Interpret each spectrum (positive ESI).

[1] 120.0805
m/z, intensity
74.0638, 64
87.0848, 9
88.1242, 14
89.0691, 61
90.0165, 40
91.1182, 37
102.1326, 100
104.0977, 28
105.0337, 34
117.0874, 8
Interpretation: Composition C8H10N+; not identified further. A better scan would help confirm this. Some main peaks are unassigned, so the spectrum may be mixed. RT 7.9 min.

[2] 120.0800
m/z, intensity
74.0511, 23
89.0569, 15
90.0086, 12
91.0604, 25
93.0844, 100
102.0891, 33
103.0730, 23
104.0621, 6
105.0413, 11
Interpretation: Tentative composition C8H10N+. A better scan would help confirm this. Some main peaks are unassigned, so the spectrum may be mixed. RT 8.3 min.

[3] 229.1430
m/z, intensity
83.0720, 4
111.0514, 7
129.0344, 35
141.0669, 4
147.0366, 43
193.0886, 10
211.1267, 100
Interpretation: Tentative composition C12H21O4+. A better scan would help confirm this. Some main peaks are unassigned, so the spectrum may be mixed. RT 8.5 min.

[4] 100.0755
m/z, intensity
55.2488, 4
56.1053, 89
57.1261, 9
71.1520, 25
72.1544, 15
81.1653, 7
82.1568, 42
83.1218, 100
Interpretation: Composition C5H10NO+; not identified further. A better scan would help confirm this. Some main peaks are unassigned, so the spectrum may be mixed. RT 8.6 min.

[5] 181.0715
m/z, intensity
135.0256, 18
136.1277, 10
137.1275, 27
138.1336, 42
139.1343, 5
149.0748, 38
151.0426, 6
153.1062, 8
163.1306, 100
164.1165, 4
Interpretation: Composition C7H9N4O2+; not identified further. A better scan would help confirm this. Some main peaks are unassigned, so the spectrum may be mixed. RT 8.7 min.

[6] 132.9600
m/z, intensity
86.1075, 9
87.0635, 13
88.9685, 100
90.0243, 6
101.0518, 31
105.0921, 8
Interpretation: Likely inorganic or metal-containing ion. A better scan would help confirm this. RT 8.8 min.

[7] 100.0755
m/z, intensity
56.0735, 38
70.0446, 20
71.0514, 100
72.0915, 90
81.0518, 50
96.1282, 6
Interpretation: Composition C5H10NO+; not identified further. A better scan would help confirm this. Some main peaks are unassigned, so the spectrum may be mixed. RT 8.8 min.

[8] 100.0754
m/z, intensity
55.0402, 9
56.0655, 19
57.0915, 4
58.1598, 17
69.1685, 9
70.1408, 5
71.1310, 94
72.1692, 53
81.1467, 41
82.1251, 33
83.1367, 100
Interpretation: Tentative composition C5H10NO+. A better scan would help confirm this. Some main peaks are unassigned, so the spectrum may be mixed. RT 8.8 min.

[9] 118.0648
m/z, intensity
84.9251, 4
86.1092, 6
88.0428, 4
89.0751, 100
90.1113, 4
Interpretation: Tentative composition C8H8N+. A better scan would help confirm this. Some main peaks are unassigned, so the spectrum may be mixed. RT 8.9 min.

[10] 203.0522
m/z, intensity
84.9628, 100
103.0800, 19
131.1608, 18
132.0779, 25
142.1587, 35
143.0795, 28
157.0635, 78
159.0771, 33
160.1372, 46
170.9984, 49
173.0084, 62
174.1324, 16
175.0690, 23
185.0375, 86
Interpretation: Tentative composition C7H8N4NaO2+. This ion alone may not settle the call. Some main peaks are unassigned, so the spectrum may be mixed. RT 9.2 min.

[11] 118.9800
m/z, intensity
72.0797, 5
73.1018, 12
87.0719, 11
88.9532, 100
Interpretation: Likely inorganic or metal-containing ion. A better scan would help confirm this. RT 9.2 min.

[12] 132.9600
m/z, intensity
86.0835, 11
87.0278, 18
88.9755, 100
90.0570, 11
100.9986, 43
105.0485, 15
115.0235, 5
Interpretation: Likely inorganic or metal-containing ion. A better scan would help confirm this. RT 9.2 min.

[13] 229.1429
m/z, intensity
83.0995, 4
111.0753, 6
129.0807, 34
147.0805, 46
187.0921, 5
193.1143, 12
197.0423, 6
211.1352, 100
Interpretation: Ion C12H21O4+, likely [M+H]+ of C12H20O4; structure open. RT 9.3 min.

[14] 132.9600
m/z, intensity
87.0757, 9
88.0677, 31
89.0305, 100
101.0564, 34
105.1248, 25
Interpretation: Likely inorganic or metal-containing ion. A better scan would help confirm this. RT 9.9 min.

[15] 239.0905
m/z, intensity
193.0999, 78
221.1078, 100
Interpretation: Tentative composition C12H15O5+. A better scan would help confirm this. Some main peaks are unassigned, so the spectrum may be mixed. RT 10.3 min.

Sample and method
Instrument: LTQ Orbitrap Velos (Thermo Scientific)
Run type: pooled QC
Study: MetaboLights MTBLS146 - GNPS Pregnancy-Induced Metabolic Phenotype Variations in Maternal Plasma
